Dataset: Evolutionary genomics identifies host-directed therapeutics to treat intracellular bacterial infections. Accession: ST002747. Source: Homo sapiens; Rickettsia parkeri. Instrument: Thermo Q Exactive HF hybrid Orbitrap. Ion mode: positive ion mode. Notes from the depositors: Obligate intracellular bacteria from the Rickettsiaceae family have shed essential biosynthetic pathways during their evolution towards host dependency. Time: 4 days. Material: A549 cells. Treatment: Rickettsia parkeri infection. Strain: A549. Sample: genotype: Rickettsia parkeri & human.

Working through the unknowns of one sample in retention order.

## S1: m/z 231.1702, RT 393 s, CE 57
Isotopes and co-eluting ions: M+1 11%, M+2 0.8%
>30% | 72.081 [C4H10N+]
5-30% | 86.096 [C5H12N+], 55.054 [C4H7+], 214.090, 231.169 [C11H23N2O3+ precursor], 158.027, 95.049 [C6H7O+]
<5% | 132.102 [C6H14NO2+ loss of C5H9NO], 141.000
Result: [M+H]+ of C11H22N2O3; a weak lead is Valylleucine, CC(C)CC(NC(=O)C(N)C(C)C)C(=O)O or something close to it. Class: Carboxylic acids and derivatives. (p = 0.58).
Ranked candidates for C11H22N2O3 [M+H]+: Valylleucine, CC(C)CC(NC(=O)C(N)C(C)C)C(=O)O: 0.58 | ValylIsoleucine, CCC(C)C(NC(=O)C(N)C(C)C)C(=O)O: 0.04 | none of these: 0.38

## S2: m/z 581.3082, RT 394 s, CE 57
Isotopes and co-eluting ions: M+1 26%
>30% | 98.984 [H4O4P+], 155.010 [C3H8O5P+], 339.289 [C21H39O3+]
5-30% | 265.252 [C18H33O+], 67.054 [C5H7+], 55.054 [C4H7+], 81.070 [C6H9+], 69.070 [C5H9+], 95.086 [C7H11+], 317.064, 83.085 [C6H11+], 57.034 [C3H5O+], 427.306 [C24H43O6+], 79.054 [C6H7+], 81.034 [C5H5O+], 57.070 [C4H9+], 563.295, 93.070 [C7H9+], 97.101 [C7H13+]
<5% | 109.029 [C6H5O2+], 135.117 [C10H15+], 121.101 [C9H13+], 53.039 [C4H5+], 109.102, 419.254, 247.242
Result: A weak lead: LPI 18:1, C27H51O12P, [M+H-H2O]+. (p = 0.53)

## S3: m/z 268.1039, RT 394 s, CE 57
>30% | 152.057 [C5H6N5O+], 136.062 [C5H6N5+]
5-30% | 153.041 [C5H5N4O2+], 220.797, 94.031, 135.030 [C5H3N4O+]
Result: [M+H]+ of C10H13N5O4; best candidate, uncertain: 2'-Deoxyguanosine, N=c1nc(O)c2ncn(C3CC(O)C(CO)O3)c2[nH]1. Class: Purine nucleosides. (p = 0.56).
Ranked candidates for C10H13N5O4 [M+H]+: 2'-Deoxyguanosine, N=c1nc(O)c2ncn(C3CC(O)C(CO)O3)c2[nH]1: 0.56 | none of these: 0.44

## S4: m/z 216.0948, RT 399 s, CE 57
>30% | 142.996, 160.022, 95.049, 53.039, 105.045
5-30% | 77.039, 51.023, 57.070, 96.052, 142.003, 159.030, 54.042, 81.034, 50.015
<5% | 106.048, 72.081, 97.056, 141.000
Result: Formula: undetermined. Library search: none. The spectrum may be mixed.

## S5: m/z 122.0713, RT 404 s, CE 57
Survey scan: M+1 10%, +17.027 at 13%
>30% | 122.071 [C6H8N3+ precursor], 81.045 [C4H5N2+ loss of C2H3N]
5-30% | 54.648, 107.816, 61.550
Result: The ion is C6H8N3+. This scan alone may not settle the call. (p = 0.98)

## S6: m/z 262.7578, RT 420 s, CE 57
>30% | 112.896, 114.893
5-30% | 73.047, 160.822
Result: Likely inorganic or metal-containing ion. (p = 0.65)

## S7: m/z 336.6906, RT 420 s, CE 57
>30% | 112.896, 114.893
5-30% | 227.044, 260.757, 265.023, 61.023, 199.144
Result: Likely inorganic or metal-containing ion. (p = 0.80)

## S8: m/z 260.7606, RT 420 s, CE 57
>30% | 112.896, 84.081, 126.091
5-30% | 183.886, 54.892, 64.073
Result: Formula: undetermined. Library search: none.

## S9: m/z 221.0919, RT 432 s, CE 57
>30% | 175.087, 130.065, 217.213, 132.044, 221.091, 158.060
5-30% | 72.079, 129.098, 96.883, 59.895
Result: Losses from the precursor: CH2O2 to 175.087. Fragments with one fitting formula: 132.044 C8H6NO+, 130.065 C9H8N+. Formula: undetermined. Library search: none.

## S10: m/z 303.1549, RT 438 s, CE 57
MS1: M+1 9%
>30% | 303.155 [C13H23N2O6+ precursor], 71.049 [C4H7O+]
5-30% | 99.044 [C5H7O2+], 98.060 [C5H8NO+], 235.107 [C12H15N2O3+ loss of CH8O3], 250.107 [C13H16NO4+ loss of 2 H2O + NH3], 176.069, 152.072 [C8H10NO2+], 55.018 [C3H3O+]
<5% | 116.071 [C5H10NO2+], 238.108 [C12H16NO4+ loss of CH7NO2], 104.904, 60.012, 59.031
Result: [M+H]+ of C13H22N2O6; a weak lead is Mycosporine glutaminol, COC1=C(NC(CO)CCC(N)=O)CC(O)(CO)CC1=O or something close to it. (p = 0.50)

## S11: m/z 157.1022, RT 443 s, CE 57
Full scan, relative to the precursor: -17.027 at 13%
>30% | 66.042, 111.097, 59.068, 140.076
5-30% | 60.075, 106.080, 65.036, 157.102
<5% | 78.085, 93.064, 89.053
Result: Losses from the precursor: NH3 to 140.076, CH2O2 to 111.097. Formula: undetermined. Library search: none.

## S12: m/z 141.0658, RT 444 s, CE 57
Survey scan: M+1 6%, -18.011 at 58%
>30% | 123.055 [C6H7N2O+ loss of H2O], 81.045 [C4H5N2+ loss of C2H4O2], 95.060 [C5H7N2+ loss of CH2O2]
5-30% | 141.065 [C6H9N2O2+ precursor], 95.050, 68.050 [C4H6N+ loss of C2H3NO2]
<5% | 66.042, 54.034, 105.045
Result: [M+H]+ of C6H8N2O2; best candidate, uncertain: imidazole propionate, O=C(O)CCc1c[nH]cn1. Class: Azoles. (p = 0.53).
Ranked candidates for C6H8N2O2 [M+H]+: imidazole propionate, O=C(O)CCc1c[nH]cn1: 0.53 | 2-(1,2-dihydropyrazin-2-yl)acetic acid, O=C(O)CC1C=NC=CN1: 0.05 | none of these: 0.42

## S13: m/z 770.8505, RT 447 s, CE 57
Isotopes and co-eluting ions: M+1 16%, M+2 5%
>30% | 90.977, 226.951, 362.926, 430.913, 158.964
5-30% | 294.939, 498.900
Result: Probably not a sample metabolite as such: salt cluster ion, C11H7O18F6Na10+. (p = 0.90)

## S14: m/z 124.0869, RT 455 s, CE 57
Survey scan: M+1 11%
>30% | 124.087 [C6H10N3+ precursor], 95.060 [C5H7N2+ loss of CH3N]
5-30% | 68.050 [C4H6N+ loss of C2H4N2]
Result: C6H10N3+; most likely C6H9N3 as [M+H]+. No structure assigned. (p = 0.73)

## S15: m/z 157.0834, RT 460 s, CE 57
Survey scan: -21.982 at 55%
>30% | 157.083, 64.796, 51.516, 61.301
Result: The ion is C6H14NaO3+. This ion alone may not settle the call. Much of the strong signal is not assigned to this ion.

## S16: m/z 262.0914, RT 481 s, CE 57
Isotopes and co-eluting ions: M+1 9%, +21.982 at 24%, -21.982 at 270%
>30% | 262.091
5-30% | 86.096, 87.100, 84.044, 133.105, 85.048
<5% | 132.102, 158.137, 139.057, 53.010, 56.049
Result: Likely 4-(2-Hydroxyethyl)-1-piperazineethanesulfonic acid, O=S(=O)(O)CCN1CCN(CCO)CC1 (C8H18N2O4S, [M+Na]+). Class: Diazinanes. What was isolated is the M+1 isotope of that ion. (p = 0.87)
